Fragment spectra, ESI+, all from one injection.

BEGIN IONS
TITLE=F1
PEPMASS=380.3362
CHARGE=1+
57.035 9
57.070 47 C4H9+
72.088 9
82.079 26
83.086 7 C6H11+
85.102 18 C6H13+
89.060 100
99.115 16
133.085 38
147.080 12
166.121 7
195.123 29 C8H19O5+
257.255 6
260.148 14
320.284 7
336.227 11
345.185 14
363.309 12 C20H43O5+ loss of NH3
END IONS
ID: [M+NH4]+ of C20H42O5; probably 3,6,9,12-Tetraoxatetracosan-1-ol, CCCCCCCCCCCCOCCOCCOCCOCCO or a near isomer. Likely class: Organooxygen compounds. (p = 0.80). Eluted at 11.0 min.
Structure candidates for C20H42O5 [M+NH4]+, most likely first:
  3,6,9,12-Tetraoxatetracosan-1-ol, CCCCCCCCCCCCOCCOCCOCCOCCO 80%
  not listed 20%

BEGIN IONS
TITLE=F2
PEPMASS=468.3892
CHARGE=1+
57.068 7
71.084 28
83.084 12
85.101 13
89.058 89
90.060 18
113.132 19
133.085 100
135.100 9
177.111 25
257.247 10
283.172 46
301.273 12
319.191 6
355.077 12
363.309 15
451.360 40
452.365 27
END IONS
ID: Ion formula C24H54NO7+; adduct and structure open. This scan alone may not settle the call. Eluted at 10.9 min.

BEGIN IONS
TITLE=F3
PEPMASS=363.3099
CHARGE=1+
71.086 32 C5H11+
85.102 28 C6H13+
89.060 100
125.133 20 C9H17+
133.086 22
146.981 26
151.097 11 C6H15O4+
262.213 8
265.080 9
272.824 4
284.294 7
299.156 7
307.226 12
END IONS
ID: [M+H]+ of C20H42O5; probably 3,6,9,12-Tetraoxatetracosan-1-ol, CCCCCCCCCCCCOCCOCCOCCOCCO or a near isomer. Likely class: Organooxygen compounds. (p = 0.74). Eluted at 11.0 min.
Structure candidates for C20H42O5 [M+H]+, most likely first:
  3,6,9,12-Tetraoxatetracosan-1-ol, CCCCCCCCCCCCOCCOCCOCCOCCO 43%
  2-[2-[2-[2-(8-methylundecoxy)ethoxy]ethoxy]ethoxy]ethanol, CCCC(C)CCCCCCCOCCOCCOCCOCCO 4%
  2-[2-[2-[2-(8-ethyldecoxy)ethoxy]ethoxy]ethoxy]ethanol, CCC(CC)CCCCCCCOCCOCCOCCOCCO 4%
  2-[2-[2-[2-(3-methylundecoxy)ethoxy]ethoxy]ethoxy]ethanol, CCCCCCCCC(C)CCOCCOCCOCCOCCO 4%
  2-[2-[2-[2-(7-ethyldecoxy)ethoxy]ethoxy]ethoxy]ethanol, CCCC(CC)CCCCCCOCCOCCOCCOCCO 4%
  not listed 41%

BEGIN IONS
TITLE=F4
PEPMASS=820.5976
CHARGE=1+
85.101 10 C6H13+
87.043 14 C4H7O2+
88.047 10
89.060 16 C4H9O2+
90.064 7
117.091 4 C6H13O2+
131.071 13 C6H11O3+
133.086 6 C6H13O3+
157.119 5
177.109 12
257.246 11 C16H33O2+
265.166 10 C12H25O6+
301.274 5 C18H37O3+
309.187 6
569.242 4
803.575 14 C40H83O15+ loss of NH3
804.574 9
820.601 100 C40H86NO15+ precursor
END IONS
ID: Ion C40H86NO15+, likely [M+NH4]+ of C40H82O15; structure open. (p = 0.74). Eluted at 10.8 min.
Structure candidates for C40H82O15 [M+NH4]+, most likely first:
  CCCCCCCCCCCCOCCOCCOCCOCCOCCOCCOCCOCCOCCOCCOCCOCCOCCOCCO 38%
  CCCCCCOCCOCCOCCOCCOCCOCCOCCOCCOCCOCCOCCOCCOCCOCCOCCCCCC 21%
  not listed 41%

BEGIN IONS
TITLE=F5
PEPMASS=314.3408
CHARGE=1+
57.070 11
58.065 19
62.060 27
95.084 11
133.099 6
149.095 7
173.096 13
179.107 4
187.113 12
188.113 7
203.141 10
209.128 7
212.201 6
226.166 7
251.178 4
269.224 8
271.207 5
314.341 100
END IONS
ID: Ion formula C20H44NO+; adduct and structure open. This scan alone may not settle the call. Eluted at 10.0 min.

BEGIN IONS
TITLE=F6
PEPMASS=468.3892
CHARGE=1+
57.070 42 C4H9+
71.085 35 C5H11+
84.088 7
85.101 20 C6H13+
87.042 6
89.058 100
91.072 5
113.134 6
133.086 76
169.193 5
177.111 32
178.114 13
213.221 6 C14H29O+
257.246 10 C16H33O2+
283.172 11
303.276 6
312.089 7
451.363 20 C24H51O7+ loss of NH3
END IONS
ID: Ion formula C24H54NO7+; adduct and structure open. Likely class: Organooxygen compounds. (p = 1.00). Eluted at 10.6 min.

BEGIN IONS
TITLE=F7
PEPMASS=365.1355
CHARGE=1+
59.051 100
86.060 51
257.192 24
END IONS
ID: Best ion formula, uncertain: C20H22NaO5+. This scan alone may not settle the call. Much of the strong signal is not assigned to this ion. Eluted at 9.9 min.

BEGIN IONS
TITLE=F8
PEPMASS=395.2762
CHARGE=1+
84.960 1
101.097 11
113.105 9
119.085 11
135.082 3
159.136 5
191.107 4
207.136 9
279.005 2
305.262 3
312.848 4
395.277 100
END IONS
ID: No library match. No formula scored well. Small ions: 119.085 C9H11+, 101.097 C6H13O+. Eluted at 10.0 min.

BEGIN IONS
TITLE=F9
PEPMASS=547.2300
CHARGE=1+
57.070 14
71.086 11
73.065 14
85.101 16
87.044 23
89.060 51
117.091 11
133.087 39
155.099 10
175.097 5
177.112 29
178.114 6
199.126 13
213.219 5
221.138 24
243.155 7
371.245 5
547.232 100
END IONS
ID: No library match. No formula scored well. Small ions: 133.087 C6H13O3+, 117.091 C6H13O2+, 89.060 C4H9O2+, 87.044 C4H7O2+, 85.101 C6H13+, 73.065 C4H9O+, 71.086 C5H11+, 57.070 C4H9+. Commonly read as 133.087 (polyethylene glycol unit), 89.060 (polyethylene glycol unit), though other structures fit. Eluted at 10.5 min.

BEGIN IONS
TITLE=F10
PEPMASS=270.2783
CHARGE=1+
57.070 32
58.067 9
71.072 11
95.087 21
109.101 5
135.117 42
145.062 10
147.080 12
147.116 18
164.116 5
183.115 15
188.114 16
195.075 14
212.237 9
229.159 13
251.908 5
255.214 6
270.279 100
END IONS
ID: Best ion formula, uncertain: C17H36NO+. Eluted at 9.9 min.

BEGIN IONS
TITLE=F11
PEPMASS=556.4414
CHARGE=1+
57.070 14 C4H9+
71.086 42 C5H11+
89.061 100
99.117 20 C7H15+
111.118 22
117.091 16 C6H13O2+
133.086 95 C6H13O3+
177.113 53
178.114 17
221.139 11 C13H19NO2+•
257.247 20 C16H33O2+
258.254 12
301.273 27 C18H37O3+
371.226 29 C16H35O9+
387.138 13
539.409 48
540.415 18
556.440 42 C28H62NO9+ precursor
END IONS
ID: Ion formula C28H62NO9+; adduct and structure open. Likely class: Organooxygen compounds. (p = 1.00). Eluted at 10.7 min.

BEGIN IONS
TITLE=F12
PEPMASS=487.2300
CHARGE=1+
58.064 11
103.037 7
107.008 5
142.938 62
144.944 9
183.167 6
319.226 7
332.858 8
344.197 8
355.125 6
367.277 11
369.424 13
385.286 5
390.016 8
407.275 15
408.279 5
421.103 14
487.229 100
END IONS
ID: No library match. No formula scored well. Mass differences fit SO3 to 407.275. Small ions: 58.064 C3H8N+. Eluted at 10.4 min.

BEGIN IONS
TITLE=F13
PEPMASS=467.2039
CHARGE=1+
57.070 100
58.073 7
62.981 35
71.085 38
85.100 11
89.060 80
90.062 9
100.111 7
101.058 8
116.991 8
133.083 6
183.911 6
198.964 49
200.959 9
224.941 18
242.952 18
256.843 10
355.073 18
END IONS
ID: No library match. No formula scored well. Small ions: 89.060 C4H9O2+, 85.100 C6H13+, 71.085 C5H11+, 57.070 C4H9+. Commonly read as 89.060 (polyethylene glycol unit), though other structures fit. Eluted at 10.6 min.

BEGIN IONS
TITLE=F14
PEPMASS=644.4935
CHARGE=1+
73.066 11
85.102 21 C6H13+
87.044 13 C4H7O2+
89.060 100 C4H9O2+
117.091 26 C6H13O2+
133.087 71 C6H13O3+
134.090 13
169.194 10 C12H25+
177.112 45 C8H17O4+
213.223 11
257.248 30 C16H33O2+
283.177 15 C15H25NO4+•
301.270 21
459.282 24
539.419 11 C31H57NO6+•
627.469 88 C32H67O11+ loss of NH3
628.470 34
644.493 100 C32H70NO11+ precursor
END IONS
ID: Ion C32H70NO11+, likely [M+NH4]+ of C32H66O11; structure open. Likely class: Organooxygen compounds. This scan alone may not settle the call. (p = 0.89). Eluted at 10.7 min.
Structure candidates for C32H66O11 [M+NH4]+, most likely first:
  CCCCCCCCCCCCOCCOCCOCCOCCOCCOCCOCCOCCOCCOCCO 40%
  CCCCCCCCCCOCCOCCOCCOCCOCCOCCOCCOCCOCCOCCOCC 6%
  CCCCCCCCOCCOCCOCCOCCOCCOCCOCCOCCOCCOCCOCCCC 4%
  not listed 50%

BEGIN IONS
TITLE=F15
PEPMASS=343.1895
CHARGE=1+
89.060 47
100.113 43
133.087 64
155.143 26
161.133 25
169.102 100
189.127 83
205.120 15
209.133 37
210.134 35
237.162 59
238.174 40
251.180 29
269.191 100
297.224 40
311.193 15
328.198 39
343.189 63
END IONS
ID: Best ion formula, uncertain: C21H27O4+. This scan alone may not settle the call. Eluted at 10.4 min.

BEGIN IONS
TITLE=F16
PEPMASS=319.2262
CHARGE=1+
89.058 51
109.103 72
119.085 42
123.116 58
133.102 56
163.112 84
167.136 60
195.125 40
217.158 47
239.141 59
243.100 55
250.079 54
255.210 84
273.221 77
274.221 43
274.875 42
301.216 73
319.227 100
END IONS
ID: Ion C20H31O3+, likely [M+H]+ of C20H30O3; structure open. Eluted at 9.8 min.

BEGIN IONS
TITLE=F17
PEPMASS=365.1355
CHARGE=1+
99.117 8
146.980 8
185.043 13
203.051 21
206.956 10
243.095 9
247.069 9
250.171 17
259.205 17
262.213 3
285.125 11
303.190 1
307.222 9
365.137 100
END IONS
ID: Best ion formula, uncertain: C20H22NaO5+. This scan alone may not settle the call. Eluted at 9.9 min.

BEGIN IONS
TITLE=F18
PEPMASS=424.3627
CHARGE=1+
57.070 33 C4H9+
71.086 4 C5H11+
73.065 11 C4H9O+
85.100 13 C6H13+
89.060 100
90.064 12
127.149 6 C9H19+
133.086 44
147.062 8
151.096 4 C6H15O4+
152.099 9
177.112 36
178.114 11
195.121 4 C8H19O5+
196.125 10
239.149 15 C10H23O6+
257.249 7
347.183 4
END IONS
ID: [M+NH4]+ of C22H46O6; probably Laureth-5, CCCCCCCCCCCCOCCOCCOCCOCCOCCO or a near isomer. Likely class: Organooxygen compounds. (p = 0.89). Eluted at 10.5 min.
Structure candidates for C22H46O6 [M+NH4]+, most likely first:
  Laureth-5, CCCCCCCCCCCCOCCOCCOCCOCCOCCO 33%
  CCCCCC(C)CCCCCOCCOCCOCCOCCOCCO 7%
  CCCCCCCCC(C)CCOCCOCCOCCOCCOCCO 6%
  CCCCCCC(C)CCCCOCCOCCOCCOCCOCCO 3%
  not listed 51%

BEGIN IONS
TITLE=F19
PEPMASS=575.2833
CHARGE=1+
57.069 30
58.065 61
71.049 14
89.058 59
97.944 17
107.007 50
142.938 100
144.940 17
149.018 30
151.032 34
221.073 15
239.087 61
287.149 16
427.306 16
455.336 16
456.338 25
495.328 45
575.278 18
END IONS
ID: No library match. No formula scored well. Mass differences fit SO3 to 495.328. Small ions: 71.049 C4H7O+, 58.065 C3H8N+, 57.069 C4H9+. Eluted at 10.5 min.

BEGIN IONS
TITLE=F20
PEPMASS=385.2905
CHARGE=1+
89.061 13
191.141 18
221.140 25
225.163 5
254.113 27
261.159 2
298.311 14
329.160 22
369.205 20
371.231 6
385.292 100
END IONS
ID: Best ion formula, uncertain: C20H42NaO5+. Another ion of the same compound would help confirm this. Eluted at 11.1 min.

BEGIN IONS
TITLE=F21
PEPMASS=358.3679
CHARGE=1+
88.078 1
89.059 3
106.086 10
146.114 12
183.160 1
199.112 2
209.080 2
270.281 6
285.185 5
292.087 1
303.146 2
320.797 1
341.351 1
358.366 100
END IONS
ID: Ion formula C22H48NO2+; adduct and structure open. This scan alone may not settle the call. Eluted at 10.0 min.

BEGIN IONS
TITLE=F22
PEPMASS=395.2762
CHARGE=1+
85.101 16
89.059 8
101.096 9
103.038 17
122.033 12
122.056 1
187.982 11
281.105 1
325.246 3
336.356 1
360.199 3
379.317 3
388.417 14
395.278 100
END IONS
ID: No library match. No formula scored well. Small ions: 101.096 C6H13O+, 89.059 C4H9O2+, 85.101 C6H13+. Commonly read as 89.059 (polyethylene glycol unit), though other structures fit. Eluted at 10.4 min.

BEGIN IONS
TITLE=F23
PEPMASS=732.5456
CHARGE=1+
71.086 14 C5H11+
73.065 9 C4H9O+
87.043 6
89.059 14 C4H9O2+
113.135 6
131.070 6 C6H11O3+
133.086 33 C6H13O3+
177.112 9 C8H17O4+
178.113 6
257.248 22 C16H33O2+
258.255 4
302.277 8
547.331 4 C24H51O13+
635.158 4
715.521 25 C36H75O13+ loss of NH3
716.522 13
717.520 4
732.548 100 C36H78NO13+ precursor
END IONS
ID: [M+NH4]+ of C36H74O13; a weak lead is CCCCCCCCCCCCOCCOCCOCCOCCOCCOCCOCCOCCOCCOCCOCCOCCO or something close to it. Likely class: Organooxygen compounds. (p = 0.51). Eluted at 10.8 min.
Structure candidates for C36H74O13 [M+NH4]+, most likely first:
  CCCCCCCCCCCCOCCOCCOCCOCCOCCOCCOCCOCCOCCOCCOCCOCCO 42%
  not listed 58%

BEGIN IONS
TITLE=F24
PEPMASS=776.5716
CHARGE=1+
57.070 8 C4H9+
71.085 10 C5H11+
89.060 22 C4H9O2+
99.116 4 C7H15+
117.092 15
131.069 15 C6H11O3+
133.084 25
177.112 13 C8H17O4+
221.138 4 C10H21O5+
263.148 5 C12H23O6+
265.164 4 C12H25O6+
301.274 6 C18H37O3+
309.191 4 C14H29O7+
353.223 7
397.245 8
759.544 27 C38H79O14+ loss of NH3
760.549 13
776.573 100 C38H82NO14+ precursor
END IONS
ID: Best ion formula, uncertain: C38H82NO14+. (p = 0.74). Eluted at 10.8 min.

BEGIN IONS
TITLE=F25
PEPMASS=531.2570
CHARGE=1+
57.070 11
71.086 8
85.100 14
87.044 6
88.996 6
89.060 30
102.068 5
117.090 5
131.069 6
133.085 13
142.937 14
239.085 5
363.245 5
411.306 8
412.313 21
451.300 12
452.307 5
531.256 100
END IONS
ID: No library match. No formula scored well. Mass differences fit SO3 to 451.300. Small ions: 89.060 C4H9O2+, 87.044 C4H7O2+, 71.086 C5H11+, 57.070 C4H9+. Commonly read as 89.060 (polyethylene glycol unit), though other structures fit. Eluted at 10.5 min.

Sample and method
Organism: Tolypocladium inflatum
Instrument: 6545 Q-TOF LC/MS
Preparation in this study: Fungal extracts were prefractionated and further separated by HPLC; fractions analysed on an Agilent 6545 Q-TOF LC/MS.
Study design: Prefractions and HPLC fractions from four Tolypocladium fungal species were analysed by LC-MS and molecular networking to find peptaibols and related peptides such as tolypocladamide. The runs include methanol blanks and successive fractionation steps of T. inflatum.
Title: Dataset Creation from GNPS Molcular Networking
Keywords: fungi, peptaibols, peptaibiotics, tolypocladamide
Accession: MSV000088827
